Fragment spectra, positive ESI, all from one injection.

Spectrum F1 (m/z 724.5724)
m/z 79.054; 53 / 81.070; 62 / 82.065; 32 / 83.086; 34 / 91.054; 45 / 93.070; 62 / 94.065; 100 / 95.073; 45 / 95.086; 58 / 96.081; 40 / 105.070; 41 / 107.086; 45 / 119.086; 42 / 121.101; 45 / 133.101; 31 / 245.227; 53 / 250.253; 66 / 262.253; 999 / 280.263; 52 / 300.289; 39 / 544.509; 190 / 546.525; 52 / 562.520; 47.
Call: Likely the lipid HexCer 36:3;O2 (C42H77NO8, [M+H]+). Observed at 743 s.
Assigned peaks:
  79.054 C6H7+
  81.070 C6H9+
  91.054 C7H7+
  93.070 C7H9+
  94.065 C6H8N+
  95.086 C7H11+
  96.081 C6H10N+
  105.070 C8H9+
  107.086 C8H11+
  119.086 C9H11+
  121.101 C9H13+
  245.227 C18H29+
  250.253 C17H32N+
  262.253 C18H32N+
  280.263 C18H34NO+
  544.509 C36H66NO2+ (C6H12O6 lost)
  546.525 C36H68NO2+ (C6H10O6 lost)
  562.520 C36H68NO3+ (C6H10O5 lost)

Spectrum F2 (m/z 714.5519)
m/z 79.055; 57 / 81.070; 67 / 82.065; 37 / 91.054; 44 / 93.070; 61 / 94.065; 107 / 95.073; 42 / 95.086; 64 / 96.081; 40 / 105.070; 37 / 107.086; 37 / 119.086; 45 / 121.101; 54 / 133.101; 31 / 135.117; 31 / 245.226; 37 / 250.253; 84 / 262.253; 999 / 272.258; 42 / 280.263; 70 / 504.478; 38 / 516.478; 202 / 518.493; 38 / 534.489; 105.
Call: A weak lead: HexCer 34:2;O3, C40H75NO9, [M+H]+. Observed at 744 s.
Assigned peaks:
  79.055 C6H7+
  81.070 C6H9+
  91.054 C7H7+
  93.070 C7H9+
  94.065 C6H8N+
  95.086 C7H11+
  119.086 C9H11+
  121.101 C9H13+
  250.253 C17H32N+
  262.253 C18H32N+
  272.258 C16H34NO2+
  280.263 C18H34NO+
  516.478 C34H62NO2+ (C6H14O7 lost)
  534.489 C34H64NO3+ (C6H12O6 lost)

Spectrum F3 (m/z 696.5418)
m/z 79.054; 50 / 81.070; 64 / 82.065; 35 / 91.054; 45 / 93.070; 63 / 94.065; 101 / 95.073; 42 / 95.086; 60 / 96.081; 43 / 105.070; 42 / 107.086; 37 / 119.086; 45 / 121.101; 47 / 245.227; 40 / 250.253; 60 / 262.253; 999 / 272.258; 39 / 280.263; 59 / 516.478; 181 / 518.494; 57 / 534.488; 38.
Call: A weak lead: HexCer 34:3;O2, C40H73NO8, [M+H]+. Observed at 746 s.
Assigned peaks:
  79.054 C6H7+
  81.070 C6H9+
  91.054 C7H7+
  93.070 C7H9+
  94.065 C6H8N+
  95.086 C7H11+
  96.081 C6H10N+
  105.070 C8H9+
  119.086 C9H11+
  121.101 C9H13+
  245.227 C18H29+
  250.253 C17H32N+
  262.253 C18H32N+
  280.263 C18H34NO+
  516.478 C34H62NO2+ (C6H12O6 lost)
  518.494 C34H64NO2+ (C6H10O6 lost)

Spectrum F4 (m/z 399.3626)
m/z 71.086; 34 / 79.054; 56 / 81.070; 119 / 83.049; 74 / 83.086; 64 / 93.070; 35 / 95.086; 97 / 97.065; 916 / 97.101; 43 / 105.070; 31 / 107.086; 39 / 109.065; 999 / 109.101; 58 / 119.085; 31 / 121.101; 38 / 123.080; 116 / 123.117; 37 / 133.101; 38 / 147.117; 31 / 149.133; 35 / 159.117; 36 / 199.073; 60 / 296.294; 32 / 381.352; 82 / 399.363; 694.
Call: Tentatively campest-4-en-3-one, CC(C)C(C)CCC(C)C1CCC2C3CCC4=CC(=O)CCC4(C)C3CCC12C (C28H46O, [M+H]+). Observed at 748 s.
Possible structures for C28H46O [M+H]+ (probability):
  0.70 campest-4-en-3-one, CC(C)C(C)CCC(C)C1CCC2C3CCC4=CC(=O)CCC4(C)C3CCC12C
  0.03 CCC(C)CCCC(C)C1CCC2C3CCC4=CC(=O)CCC4(C)C3CCC12C
  0.27 not listed
Assigned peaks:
  79.054 C6H7+
  81.070 C6H9+
  83.049 C5H7O+
  83.086 C6H11+
  95.086 C7H11+
  97.065 C6H9O+
  97.101 C7H13+
  109.065 C7H9O+
  109.101 C8H13+
  123.080 C8H11O+
  381.352 C28H45+ (H2O lost)
  399.363 C28H47O+ (precursor)

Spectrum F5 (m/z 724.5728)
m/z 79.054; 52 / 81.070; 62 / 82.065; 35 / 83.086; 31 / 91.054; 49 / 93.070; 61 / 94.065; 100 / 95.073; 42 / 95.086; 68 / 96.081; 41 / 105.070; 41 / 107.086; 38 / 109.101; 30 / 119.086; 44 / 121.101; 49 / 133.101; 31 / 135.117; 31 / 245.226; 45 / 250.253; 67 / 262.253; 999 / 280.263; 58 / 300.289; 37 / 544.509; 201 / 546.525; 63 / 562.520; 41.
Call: Likely the lipid HexCer 36:3;O2 (C42H77NO8, [M+H]+). Observed at 752 s.
Assigned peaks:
  79.054 C6H7+
  81.070 C6H9+
  91.054 C7H7+
  93.070 C7H9+
  94.065 C6H8N+
  95.086 C7H11+
  96.081 C6H10N+
  105.070 C8H9+
  119.086 C9H11+
  121.101 C9H13+
  245.226 C18H29+
  250.253 C17H32N+
  262.253 C18H32N+
  280.263 C18H34NO+
  544.509 C36H66NO2+ (C6H12O6 lost)
  546.525 C36H68NO2+ (C6H10O6 lost)
  562.520 C36H68NO3+ (C6H10O5 lost)

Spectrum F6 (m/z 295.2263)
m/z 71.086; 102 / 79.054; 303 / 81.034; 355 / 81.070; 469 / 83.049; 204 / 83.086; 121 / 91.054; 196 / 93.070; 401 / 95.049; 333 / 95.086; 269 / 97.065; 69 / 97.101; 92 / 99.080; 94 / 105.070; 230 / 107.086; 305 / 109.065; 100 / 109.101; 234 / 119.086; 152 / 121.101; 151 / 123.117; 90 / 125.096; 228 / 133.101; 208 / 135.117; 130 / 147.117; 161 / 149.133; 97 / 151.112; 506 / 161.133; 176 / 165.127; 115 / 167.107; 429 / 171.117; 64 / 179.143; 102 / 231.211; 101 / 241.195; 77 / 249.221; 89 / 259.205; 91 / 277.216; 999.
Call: A weak lead: FA 18:3;O, C18H30O3, [M+H]+. Observed at 752 s.
Assigned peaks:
  71.086 C5H11+
  79.054 C6H7+
  81.034 C5H5O+
  81.070 C6H9+
  83.049 C5H7O+
  83.086 C6H11+
  91.054 C7H7+
  93.070 C7H9+
  95.049 C6H7O+
  95.086 C7H11+
  97.065 C6H9O+ (C12H22O2 lost)
  97.101 C7H13+ (C11H18O3 lost)
  99.080 C6H11O+ (C12H20O2 lost)
  105.070 C8H9+ (C10H22O3 lost)
  107.086 C8H11+ (C10H20O3 lost)
  109.065 C7H9O+ (C11H22O2 lost)
  109.101 C8H13+ (C10H18O3 lost)
  119.086 C9H11+ (C9H20O3 lost)
  121.101 C9H13+ (C9H18O3 lost)
  123.117 C9H15+ (C9H16O3 lost)
  125.096 C8H13O+ (C10H18O2 lost)
  133.101 C10H13+ (C8H18O3 lost)
  135.117 C10H15+ (C8H16O3 lost)
  147.117 C11H15+ (C7H16O3 lost)
  149.133 C11H17+ (C7H14O3 lost)
  151.112 C10H15O+ (C8H16O2 lost)
  161.133 C12H17+ (C6H14O3 lost)
  165.127 C11H17O+ (C7H14O2 lost)
  167.107 C10H15O2+ (C8H16O lost)
  179.143 C12H19O+ (C6H12O2 lost)
  231.211 C17H27+ (CH2O2 + H2O lost)
  241.195 C18H25+ (3 H2O lost)
  249.221 C17H29O+ (CH2O2 lost)
  259.205 C18H27O+ (2 H2O lost)
  277.216 C18H29O2+ (H2O lost)

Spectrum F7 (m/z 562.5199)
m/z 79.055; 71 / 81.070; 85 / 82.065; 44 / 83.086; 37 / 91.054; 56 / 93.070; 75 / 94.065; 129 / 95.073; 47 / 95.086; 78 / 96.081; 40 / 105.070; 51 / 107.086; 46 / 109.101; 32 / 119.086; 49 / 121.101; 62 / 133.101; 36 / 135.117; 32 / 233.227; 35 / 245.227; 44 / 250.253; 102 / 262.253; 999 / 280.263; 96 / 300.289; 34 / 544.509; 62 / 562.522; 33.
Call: A weak lead: Cer 36:3;O2, C36H67NO3, [M+H]+. Observed at 754 s.
Assigned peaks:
  79.055 C6H7+
  81.070 C6H9+
  82.065 C5H8N+
  91.054 C7H7+
  93.070 C7H9+
  94.065 C6H8N+
  95.086 C7H11+
  105.070 C8H9+
  107.086 C8H11+
  119.086 C9H11+
  121.101 C9H13+
  245.227 C18H29+
  250.253 C17H32N+
  262.253 C18H32N+
  280.263 C18H34NO+
  544.509 C36H66NO2+ (H2O lost)
  562.522 C36H68NO3+ (precursor)

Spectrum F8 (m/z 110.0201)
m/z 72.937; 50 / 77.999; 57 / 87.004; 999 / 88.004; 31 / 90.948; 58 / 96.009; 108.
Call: Likely magnesium adduct ion: MgC2H4N3O+. Observed at 756 s.

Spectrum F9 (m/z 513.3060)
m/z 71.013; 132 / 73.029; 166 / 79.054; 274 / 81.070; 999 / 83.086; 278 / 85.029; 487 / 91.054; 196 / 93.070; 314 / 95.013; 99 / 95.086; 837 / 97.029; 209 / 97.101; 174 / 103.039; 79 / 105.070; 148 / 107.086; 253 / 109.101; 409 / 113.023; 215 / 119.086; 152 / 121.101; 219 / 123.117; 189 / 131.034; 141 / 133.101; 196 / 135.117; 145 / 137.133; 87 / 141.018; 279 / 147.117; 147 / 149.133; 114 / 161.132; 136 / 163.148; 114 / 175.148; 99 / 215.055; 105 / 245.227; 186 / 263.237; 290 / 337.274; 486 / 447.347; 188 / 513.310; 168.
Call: Tentatively CCCCCCCCC=CCCCCCCCC(=O)OCC(O)COC(=O)CC(O)(CC(=O)O)C(=O)O or a related isomer (C27H46O10, [M+H-H2O]+). Observed at 762 s.
Assigned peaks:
  71.013 C3H3O2+
  73.029 C3H5O2+
  79.054 C6H7+
  81.070 C6H9+
  83.086 C6H11+
  85.029 C4H5O2+
  91.054 C7H7+
  93.070 C7H9+
  95.013 C5H3O2+
  95.086 C7H11+
  97.029 C5H5O2+
  97.101 C7H13+
  103.039 C4H7O3+
  105.070 C8H9+
  107.086 C8H11+
  109.101 C8H13+
  113.023 C5H5O3+
  119.086 C9H11+
  121.101 C9H13+
  123.117 C9H15+
  131.034 C5H7O4+
  133.101 C10H13+
  135.117 C10H15+
  137.133 C10H17+
  141.018 C6H5O4+
  147.117 C11H15+
  149.133 C11H17+
  161.132 C12H17+
  163.148 C12H19+
  175.148 C13H19+
  215.055 C9H11O6+
  245.227 C18H29+
  263.237 C18H31O+
  337.274 C21H37O3+ (C6H8O6 lost)
  513.310 C27H45O9+ (precursor)

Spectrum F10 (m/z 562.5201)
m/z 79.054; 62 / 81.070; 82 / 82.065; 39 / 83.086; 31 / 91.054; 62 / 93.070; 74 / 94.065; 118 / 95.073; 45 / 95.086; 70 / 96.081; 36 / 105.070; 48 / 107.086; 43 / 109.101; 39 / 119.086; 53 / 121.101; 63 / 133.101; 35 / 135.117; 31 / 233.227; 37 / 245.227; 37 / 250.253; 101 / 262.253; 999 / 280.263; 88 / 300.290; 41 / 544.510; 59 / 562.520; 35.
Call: A weak lead: Cer 36:3;O2, C36H67NO3, [M+H]+. Observed at 763 s.
Assigned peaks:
  79.054 C6H7+
  81.070 C6H9+
  91.054 C7H7+
  93.070 C7H9+
  94.065 C6H8N+
  95.086 C7H11+
  105.070 C8H9+
  107.086 C8H11+
  119.086 C9H11+
  121.101 C9H13+
  250.253 C17H32N+
  262.253 C18H32N+
  280.263 C18H34NO+
  300.290 C18H38NO2+
  544.510 C36H66NO2+ (H2O lost)
  562.520 C36H68NO3+ (precursor)

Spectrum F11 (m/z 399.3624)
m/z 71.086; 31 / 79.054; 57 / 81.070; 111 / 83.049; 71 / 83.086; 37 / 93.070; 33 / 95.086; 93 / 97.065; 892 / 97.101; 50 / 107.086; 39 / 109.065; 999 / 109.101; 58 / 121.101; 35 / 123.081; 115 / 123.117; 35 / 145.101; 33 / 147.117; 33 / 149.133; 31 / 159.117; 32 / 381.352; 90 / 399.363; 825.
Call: Tentatively campest-4-en-3-one, CC(C)C(C)CCC(C)C1CCC2C3CCC4=CC(=O)CCC4(C)C3CCC12C (C28H46O, [M+H]+). Observed at 767 s.
Possible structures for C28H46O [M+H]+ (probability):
  0.70 campest-4-en-3-one, CC(C)C(C)CCC(C)C1CCC2C3CCC4=CC(=O)CCC4(C)C3CCC12C
  0.03 CCC(C)CCCC(C)C1CCC2C3CCC4=CC(=O)CCC4(C)C3CCC12C
  0.27 not listed
Assigned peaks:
  79.054 C6H7+
  81.070 C6H9+
  83.049 C5H7O+
  95.086 C7H11+
  97.065 C6H9O+
  97.101 C7H13+
  109.065 C7H9O+
  109.101 C8H13+
  123.081 C8H11O+
  381.352 C28H45+ (H2O lost)
  399.363 C28H47O+ (precursor)

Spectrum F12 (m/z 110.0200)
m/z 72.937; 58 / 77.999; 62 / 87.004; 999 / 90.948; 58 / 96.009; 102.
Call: Likely magnesium adduct ion: MgC2H4N3O+. Observed at 774 s.

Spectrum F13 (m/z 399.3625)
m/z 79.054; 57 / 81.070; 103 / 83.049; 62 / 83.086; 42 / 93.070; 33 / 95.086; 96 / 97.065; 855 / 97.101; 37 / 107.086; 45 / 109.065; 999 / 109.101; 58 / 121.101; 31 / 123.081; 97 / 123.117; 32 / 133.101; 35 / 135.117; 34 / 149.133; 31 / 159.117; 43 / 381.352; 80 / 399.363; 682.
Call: Tentatively campest-4-en-3-one, CC(C)C(C)CCC(C)C1CCC2C3CCC4=CC(=O)CCC4(C)C3CCC12C (C28H46O, [M+H]+). Observed at 777 s.
Possible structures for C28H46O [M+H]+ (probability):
  0.70 campest-4-en-3-one, CC(C)C(C)CCC(C)C1CCC2C3CCC4=CC(=O)CCC4(C)C3CCC12C
  0.03 CCC(C)CCCC(C)C1CCC2C3CCC4=CC(=O)CCC4(C)C3CCC12C
  0.27 not listed
Assigned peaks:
  79.054 C6H7+
  81.070 C6H9+
  83.049 C5H7O+
  83.086 C6H11+
  95.086 C7H11+
  97.065 C6H9O+
  107.086 C8H11+
  109.065 C7H9O+
  109.101 C8H13+
  123.081 C8H11O+
  159.117 C12H15+
  381.352 C28H45+ (H2O lost)
  399.363 C28H47O+ (precursor)

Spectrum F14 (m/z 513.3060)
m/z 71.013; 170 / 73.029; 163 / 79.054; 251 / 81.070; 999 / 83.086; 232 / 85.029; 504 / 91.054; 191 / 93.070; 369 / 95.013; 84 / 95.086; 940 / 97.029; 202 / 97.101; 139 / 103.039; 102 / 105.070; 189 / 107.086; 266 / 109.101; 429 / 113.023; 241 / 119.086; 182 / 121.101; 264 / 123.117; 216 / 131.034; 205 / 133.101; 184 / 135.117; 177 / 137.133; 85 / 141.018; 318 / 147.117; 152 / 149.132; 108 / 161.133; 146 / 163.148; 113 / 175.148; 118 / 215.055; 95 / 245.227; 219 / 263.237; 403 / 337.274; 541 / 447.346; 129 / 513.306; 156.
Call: Tentatively CCCCCCCCC=CCCCCCCCC(=O)OCC(O)COC(=O)CC(O)(CC(=O)O)C(=O)O or a related isomer (C27H46O10, [M+H-H2O]+). Observed at 779 s.
Assigned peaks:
  71.013 C3H3O2+
  73.029 C3H5O2+
  79.054 C6H7+
  81.070 C6H9+
  83.086 C6H11+
  85.029 C4H5O2+
  91.054 C7H7+
  93.070 C7H9+
  95.013 C5H3O2+
  95.086 C7H11+
  97.029 C5H5O2+
  97.101 C7H13+
  103.039 C4H7O3+
  105.070 C8H9+
  107.086 C8H11+
  109.101 C8H13+
  113.023 C5H5O3+
  119.086 C9H11+
  121.101 C9H13+
  123.117 C9H15+
  131.034 C5H7O4+
  133.101 C10H13+
  135.117 C10H15+
  137.133 C10H17+
  141.018 C6H5O4+
  147.117 C11H15+
  149.132 C11H17+
  161.133 C12H17+
  163.148 C12H19+
  175.148 C13H19+
  215.055 C9H11O6+
  245.227 C18H29+
  263.237 C18H31O+
  337.274 C21H37O3+ (C6H8O6 lost)
  513.306 C27H45O9+ (precursor)

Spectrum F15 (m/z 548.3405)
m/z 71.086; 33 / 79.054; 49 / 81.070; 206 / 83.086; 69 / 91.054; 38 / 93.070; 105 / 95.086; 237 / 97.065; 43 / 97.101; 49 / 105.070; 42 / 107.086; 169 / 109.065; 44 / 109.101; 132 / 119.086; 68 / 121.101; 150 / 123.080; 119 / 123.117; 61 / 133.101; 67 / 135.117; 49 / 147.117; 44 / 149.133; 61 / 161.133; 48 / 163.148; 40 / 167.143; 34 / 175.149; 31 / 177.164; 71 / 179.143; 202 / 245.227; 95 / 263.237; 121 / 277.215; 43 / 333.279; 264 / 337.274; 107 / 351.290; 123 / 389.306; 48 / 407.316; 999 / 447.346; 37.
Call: C27H50NO10+; most likely C27H46O10 as [M+NH4]+. No structure assigned. This scan alone may not settle the call. Observed at 782 s.
Assigned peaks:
  79.054 C6H7+
  81.070 C6H9+
  83.086 C6H11+
  93.070 C7H9+
  95.086 C7H11+
  97.065 C6H9O+
  97.101 C7H13+
  105.070 C8H9+
  107.086 C8H11+
  109.065 C7H9O+
  109.101 C8H13+
  119.086 C9H11+
  121.101 C9H13+
  123.080 C8H11O+
  123.117 C9H15+
  133.101 C10H13+
  135.117 C10H15+
  147.117 C11H15+
  149.133 C11H17+
  161.133 C12H17+
  163.148 C12H19+
  177.164 C13H21+
  179.143 C12H19O+
  245.227 C18H29+
  263.237 C18H31O+
  333.279 C22H37O2+
  337.274 C21H37O3+
  351.290 C22H39O3+ (C5H11NO7 lost)
  389.306 C25H41O3+ (C2H9NO7 lost)
  407.316 C25H43O4+ (C2H7NO6 lost)

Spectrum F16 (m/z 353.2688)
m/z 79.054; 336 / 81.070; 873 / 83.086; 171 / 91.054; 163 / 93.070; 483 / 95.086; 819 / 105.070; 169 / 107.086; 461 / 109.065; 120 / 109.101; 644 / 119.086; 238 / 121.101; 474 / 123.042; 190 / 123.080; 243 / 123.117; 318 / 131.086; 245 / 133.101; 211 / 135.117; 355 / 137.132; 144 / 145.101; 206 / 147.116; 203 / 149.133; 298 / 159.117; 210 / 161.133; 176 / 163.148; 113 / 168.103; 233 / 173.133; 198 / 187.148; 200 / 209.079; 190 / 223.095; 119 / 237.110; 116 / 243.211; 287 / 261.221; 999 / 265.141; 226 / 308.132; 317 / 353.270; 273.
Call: A weak lead: MG 18:3, C21H36O4, [M+H]+. Observed at 784 s.
Assigned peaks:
  79.054 C6H7+
  81.070 C6H9+
  83.086 C6H11+
  91.054 C7H7+
  93.070 C7H9+
  95.086 C7H11+
  105.070 C8H9+
  107.086 C8H11+
  109.065 C7H9O+
  109.101 C8H13+
  119.086 C9H11+
  121.101 C9H13+
  123.080 C8H11O+
  123.117 C9H15+
  131.086 C10H11+
  133.101 C10H13+
  135.117 C10H15+
  137.132 C10H17+
  145.101 C11H13+
  147.116 C11H15+
  149.133 C11H17+
  159.117 C12H15+ (C9H22O4 lost)
  161.133 C12H17+ (C9H20O4 lost)
  163.148 C12H19+ (C9H18O4 lost)
  173.133 C13H17+ (C8H20O4 lost)
  187.148 C14H19+ (C7H18O4 lost)
  243.211 C18H27+ (C3H10O4 lost)
  261.221 C18H29O+ (C3H8O3 lost)
  353.270 C21H37O4+ (precursor)

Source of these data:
Organism: Solanum lycopersicum
Mass spectrometer: Q Exactive
Preparation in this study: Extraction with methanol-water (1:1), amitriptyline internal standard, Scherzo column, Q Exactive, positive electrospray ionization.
Material: Placenta
Method: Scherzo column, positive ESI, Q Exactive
Extract: methanol-water (1:1)
Project: Tomato Endophyte Positive Mode
Keywords: Tomato, Endophyte
MassIVE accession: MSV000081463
